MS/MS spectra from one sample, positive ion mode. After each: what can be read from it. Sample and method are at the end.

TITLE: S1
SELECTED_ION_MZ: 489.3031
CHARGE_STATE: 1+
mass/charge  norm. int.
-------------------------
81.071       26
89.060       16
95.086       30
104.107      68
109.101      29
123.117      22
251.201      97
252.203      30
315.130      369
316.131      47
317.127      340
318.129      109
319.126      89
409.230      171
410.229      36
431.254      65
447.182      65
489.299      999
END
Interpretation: Fragments with one fitting formula: 123.117 C9H15+, 109.101 C8H13+, 104.107 C5H14NO+, 95.086 C7H11+, 81.071 C6H9+. Eluted at 1348 s.

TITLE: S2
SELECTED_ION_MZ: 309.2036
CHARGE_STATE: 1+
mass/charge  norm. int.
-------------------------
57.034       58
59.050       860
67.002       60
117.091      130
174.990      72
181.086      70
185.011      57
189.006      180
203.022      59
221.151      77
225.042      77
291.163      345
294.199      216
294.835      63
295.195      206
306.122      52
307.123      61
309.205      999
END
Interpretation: Tentative composition C16H30NaO4+. Eluted at 1348 s.
Peak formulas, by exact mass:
  309.205 = C16H30NaO4+ precursor
  221.151 = C12H22NaO2+ (loss of C4H8O2)
  117.091 = C6H13O2+
  67.002 = H3O4+
  59.050 = C3H7O+
  57.034 = C3H5O+

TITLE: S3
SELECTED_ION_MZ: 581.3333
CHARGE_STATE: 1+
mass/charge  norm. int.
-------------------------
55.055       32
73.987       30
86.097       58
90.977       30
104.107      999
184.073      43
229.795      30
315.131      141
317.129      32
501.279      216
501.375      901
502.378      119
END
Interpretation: Fragments with one fitting formula: 104.107 C5H14NO+, 86.097 C5H12N+. Eluted at 1349 s.

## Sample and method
Species: Bathymodiolus puteoserpentis
Acquired on: Q Exactive
Preparation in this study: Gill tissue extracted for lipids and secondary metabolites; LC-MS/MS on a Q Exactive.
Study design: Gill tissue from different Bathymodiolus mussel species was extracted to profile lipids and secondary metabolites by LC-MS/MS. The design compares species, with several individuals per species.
Run details: material: gill tissue
Data set: Bathymodiolus comp
Keywords: metabolomics
